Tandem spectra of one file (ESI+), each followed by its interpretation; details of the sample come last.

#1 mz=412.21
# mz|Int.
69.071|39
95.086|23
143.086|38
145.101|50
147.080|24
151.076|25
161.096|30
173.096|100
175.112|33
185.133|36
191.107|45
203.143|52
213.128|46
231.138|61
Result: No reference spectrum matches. No confident formula. By mass alone: 143.086 C11H11+, 95.086 C7H11+, 69.071 C5H9+. tR 5.6 min.

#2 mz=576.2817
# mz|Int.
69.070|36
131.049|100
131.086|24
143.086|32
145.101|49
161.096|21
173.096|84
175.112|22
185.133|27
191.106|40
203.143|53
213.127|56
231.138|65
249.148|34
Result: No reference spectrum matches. No confident formula. By mass alone: 143.086 C11H11+, 131.086 C10H11+, 69.070 C5H9+. tR 5.6 min.

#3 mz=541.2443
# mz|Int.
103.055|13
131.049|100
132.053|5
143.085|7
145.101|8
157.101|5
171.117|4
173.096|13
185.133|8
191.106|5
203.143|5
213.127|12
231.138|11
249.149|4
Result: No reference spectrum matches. No confident formula. By mass alone: 143.085 C11H11+, 103.055 C8H7+. tR 5.7 min.

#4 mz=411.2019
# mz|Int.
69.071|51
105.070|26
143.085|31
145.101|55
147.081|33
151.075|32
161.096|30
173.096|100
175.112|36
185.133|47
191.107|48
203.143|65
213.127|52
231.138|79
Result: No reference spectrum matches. No confident formula. By mass alone: 143.085 C11H11+, 105.070 C8H9+, 69.071 C5H9+. tR 5.7 min.

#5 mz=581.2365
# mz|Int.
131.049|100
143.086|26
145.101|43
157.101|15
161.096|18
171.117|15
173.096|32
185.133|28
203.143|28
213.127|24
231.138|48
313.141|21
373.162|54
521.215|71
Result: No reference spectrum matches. No confident formula. By mass alone: 171.117 C13H15+, 157.101 C12H13+, 143.086 C11H11+. tR 5.7 min.

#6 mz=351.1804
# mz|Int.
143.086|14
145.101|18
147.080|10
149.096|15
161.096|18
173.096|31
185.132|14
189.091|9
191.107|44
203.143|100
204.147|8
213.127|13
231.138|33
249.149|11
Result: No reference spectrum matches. No confident formula. By mass alone: 143.086 C11H11+. tR 5.7 min.

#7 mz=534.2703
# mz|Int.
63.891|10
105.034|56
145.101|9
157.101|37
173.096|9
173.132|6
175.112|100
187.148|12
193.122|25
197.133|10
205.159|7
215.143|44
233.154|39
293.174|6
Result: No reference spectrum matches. No confident formula. By mass alone: 173.132 C13H17+, 157.101 C12H13+. tR 5.7 min.

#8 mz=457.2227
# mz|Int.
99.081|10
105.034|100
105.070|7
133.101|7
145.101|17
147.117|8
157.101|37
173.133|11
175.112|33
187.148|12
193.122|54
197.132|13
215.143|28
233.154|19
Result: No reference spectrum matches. No confident formula. By mass alone: 173.133 C13H17+, 157.101 C12H13+, 105.070 C8H9+. tR 5.7 min.

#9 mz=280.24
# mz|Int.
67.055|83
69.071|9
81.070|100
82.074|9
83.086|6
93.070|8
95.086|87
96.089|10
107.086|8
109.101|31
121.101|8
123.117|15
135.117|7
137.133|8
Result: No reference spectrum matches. No confident formula. By mass alone: 137.133 C10H17+, 123.117 C9H15+, 109.101 C8H13+, 107.086 C8H11+, 95.086 C7H11+, 93.070 C7H9+, 83.086 C6H11+, 81.070 C6H9+, 69.071 C5H9+, 67.055 C5H7+. tR 5.7 min.

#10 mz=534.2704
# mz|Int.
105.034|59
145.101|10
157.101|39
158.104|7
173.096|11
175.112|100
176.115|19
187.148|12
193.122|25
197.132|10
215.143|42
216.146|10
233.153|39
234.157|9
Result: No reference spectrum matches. No confident formula. By mass alone: 157.101 C12H13+. tR 5.7 min.

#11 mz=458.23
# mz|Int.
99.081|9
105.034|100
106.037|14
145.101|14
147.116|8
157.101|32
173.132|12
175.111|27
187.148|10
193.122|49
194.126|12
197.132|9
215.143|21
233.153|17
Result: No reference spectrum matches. No confident formula. By mass alone: 173.132 C13H17+, 157.101 C12H13+. tR 5.7 min.

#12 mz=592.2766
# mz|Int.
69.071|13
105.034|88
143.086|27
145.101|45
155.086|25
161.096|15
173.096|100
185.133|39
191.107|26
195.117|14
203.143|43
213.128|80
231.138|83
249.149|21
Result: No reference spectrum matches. No confident formula. By mass alone: 155.086 C12H11+, 143.086 C11H11+, 69.071 C5H9+. tR 5.7 min.

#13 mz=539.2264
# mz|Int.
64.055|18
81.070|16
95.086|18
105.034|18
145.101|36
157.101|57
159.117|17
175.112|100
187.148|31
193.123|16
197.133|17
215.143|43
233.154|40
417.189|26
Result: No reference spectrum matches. No confident formula. By mass alone: 157.101 C12H13+, 95.086 C7H11+, 81.070 C6H9+. tR 5.7 min.

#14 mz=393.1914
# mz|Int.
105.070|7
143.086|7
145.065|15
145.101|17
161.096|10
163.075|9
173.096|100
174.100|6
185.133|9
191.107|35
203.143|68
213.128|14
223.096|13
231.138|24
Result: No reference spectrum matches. No confident formula. By mass alone: 143.086 C11H11+, 105.070 C8H9+. tR 5.7 min.

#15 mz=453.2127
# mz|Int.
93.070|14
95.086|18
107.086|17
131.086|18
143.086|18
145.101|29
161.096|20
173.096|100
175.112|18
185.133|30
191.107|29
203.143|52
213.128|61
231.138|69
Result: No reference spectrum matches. No confident formula. By mass alone: 143.086 C11H11+, 131.086 C10H11+, 107.086 C8H11+, 95.086 C7H11+, 93.070 C7H9+. tR 5.8 min.

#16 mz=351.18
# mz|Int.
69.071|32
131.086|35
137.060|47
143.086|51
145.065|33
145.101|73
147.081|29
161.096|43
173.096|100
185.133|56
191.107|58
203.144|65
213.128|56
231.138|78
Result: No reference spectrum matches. No confident formula. By mass alone: 143.086 C11H11+, 131.086 C10H11+, 69.071 C5H9+. tR 5.8 min.

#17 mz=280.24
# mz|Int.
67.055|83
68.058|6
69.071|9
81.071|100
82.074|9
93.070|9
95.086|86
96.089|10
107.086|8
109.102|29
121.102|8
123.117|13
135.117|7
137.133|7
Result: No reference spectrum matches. No confident formula. By mass alone: 137.133 C10H17+, 123.117 C9H15+, 109.102 C8H13+, 107.086 C8H11+, 95.086 C7H11+, 93.070 C7H9+, 81.071 C6H9+, 69.071 C5H9+, 67.055 C5H7+. tR 5.8 min.

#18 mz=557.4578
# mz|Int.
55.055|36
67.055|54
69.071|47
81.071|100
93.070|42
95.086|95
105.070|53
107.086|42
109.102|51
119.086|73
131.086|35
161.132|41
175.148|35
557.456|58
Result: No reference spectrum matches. No confident formula. By mass alone: 161.132 C12H17+, 131.086 C10H11+, 119.086 C9H11+, 109.102 C8H13+, 107.086 C8H11+, 105.070 C8H9+, 95.086 C7H11+, 93.070 C7H9+, 81.071 C6H9+, 69.071 C5H9+, 67.055 C5H7+, 55.055 C4H7+. tR 5.8 min.

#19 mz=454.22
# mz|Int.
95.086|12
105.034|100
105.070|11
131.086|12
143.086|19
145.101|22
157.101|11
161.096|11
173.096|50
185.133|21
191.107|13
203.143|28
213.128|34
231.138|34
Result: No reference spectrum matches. No confident formula. By mass alone: 157.101 C12H13+, 143.086 C11H11+, 131.086 C10H11+, 105.070 C8H9+, 95.086 C7H11+. tR 5.8 min.

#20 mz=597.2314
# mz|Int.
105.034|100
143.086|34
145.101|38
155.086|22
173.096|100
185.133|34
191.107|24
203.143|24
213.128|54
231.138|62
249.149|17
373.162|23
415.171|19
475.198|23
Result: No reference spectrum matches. No confident formula. By mass alone: 155.086 C12H11+, 143.086 C11H11+. tR 5.8 min.

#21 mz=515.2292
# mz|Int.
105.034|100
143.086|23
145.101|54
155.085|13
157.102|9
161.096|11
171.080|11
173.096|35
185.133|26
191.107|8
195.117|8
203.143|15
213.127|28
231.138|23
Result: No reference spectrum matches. No confident formula. By mass alone: 157.102 C12H13+, 155.085 C12H11+, 143.086 C11H11+. tR 5.8 min.

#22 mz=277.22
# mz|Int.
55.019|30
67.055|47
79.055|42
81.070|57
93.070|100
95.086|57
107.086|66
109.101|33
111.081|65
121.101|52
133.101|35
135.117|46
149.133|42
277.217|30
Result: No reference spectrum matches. No confident formula. By mass alone: 67.055 C5H7+, 55.019 C3H3O+. tR 5.8 min.

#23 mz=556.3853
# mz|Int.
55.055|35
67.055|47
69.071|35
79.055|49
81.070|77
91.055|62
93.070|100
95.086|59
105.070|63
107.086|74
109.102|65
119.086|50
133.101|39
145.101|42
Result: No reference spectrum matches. No confident formula. By mass alone: 119.086 C9H11+, 109.102 C8H13+, 107.086 C8H11+, 105.070 C8H9+, 95.086 C7H11+, 93.070 C7H9+, 91.055 C7H7+, 81.070 C6H9+, 79.055 C6H7+, 69.071 C5H9+, 67.055 C5H7+, 55.055 C4H7+. Possible markers: 91.055 (benzyl or tropylium). tR 5.8 min.

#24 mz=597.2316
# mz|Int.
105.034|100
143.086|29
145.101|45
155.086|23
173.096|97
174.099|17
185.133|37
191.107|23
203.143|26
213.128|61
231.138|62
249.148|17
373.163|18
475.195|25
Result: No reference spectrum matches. No confident formula. By mass alone: 155.086 C12H11+, 143.086 C11H11+. tR 5.8 min.

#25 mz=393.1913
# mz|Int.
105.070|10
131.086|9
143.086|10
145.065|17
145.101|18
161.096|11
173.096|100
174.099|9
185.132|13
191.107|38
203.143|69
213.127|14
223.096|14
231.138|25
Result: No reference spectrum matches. No confident formula. By mass alone: 143.086 C11H11+, 131.086 C10H11+, 105.070 C8H9+. tR 5.8 min.

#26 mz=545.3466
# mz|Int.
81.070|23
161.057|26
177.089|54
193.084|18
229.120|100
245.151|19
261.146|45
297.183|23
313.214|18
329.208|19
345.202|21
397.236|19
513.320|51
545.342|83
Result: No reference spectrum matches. No confident formula. By mass alone: 81.070 C6H9+. tR 5.8 min.

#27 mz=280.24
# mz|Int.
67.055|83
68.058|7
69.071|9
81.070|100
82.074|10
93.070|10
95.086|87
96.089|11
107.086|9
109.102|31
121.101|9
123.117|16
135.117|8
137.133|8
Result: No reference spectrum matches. No confident formula. By mass alone: 137.133 C10H17+, 123.117 C9H15+, 109.102 C8H13+, 107.086 C8H11+, 95.086 C7H11+, 93.070 C7H9+, 81.070 C6H9+, 69.071 C5H9+, 67.055 C5H7+. tR 5.8 min.

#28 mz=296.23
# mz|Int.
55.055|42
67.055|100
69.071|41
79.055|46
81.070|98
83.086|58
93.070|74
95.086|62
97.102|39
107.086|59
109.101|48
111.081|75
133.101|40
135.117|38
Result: Composition C18H31O3+; not identified further. What was isolated is the M+1 isotope of that ion. tR 5.8 min.

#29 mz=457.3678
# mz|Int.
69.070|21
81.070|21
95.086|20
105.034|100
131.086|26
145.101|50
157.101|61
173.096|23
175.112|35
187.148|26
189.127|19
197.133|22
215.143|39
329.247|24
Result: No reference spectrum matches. No confident formula. By mass alone: 157.101 C12H13+, 131.086 C10H11+, 95.086 C7H11+, 81.070 C6H9+, 69.070 C5H9+. tR 5.8 min.

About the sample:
Organism or sample type: Euphorbiaceae
Instrument: Q-Exactive Plus
Preparation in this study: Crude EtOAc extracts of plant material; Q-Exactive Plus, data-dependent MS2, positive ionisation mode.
Sample: setting: New Caledonia; extract: ethyl acetate; method: Q-Exactive Plus, ddMS2, positive mode; material: plant crude extract
Dataset: New Caledonian Euphorbiaceae part1
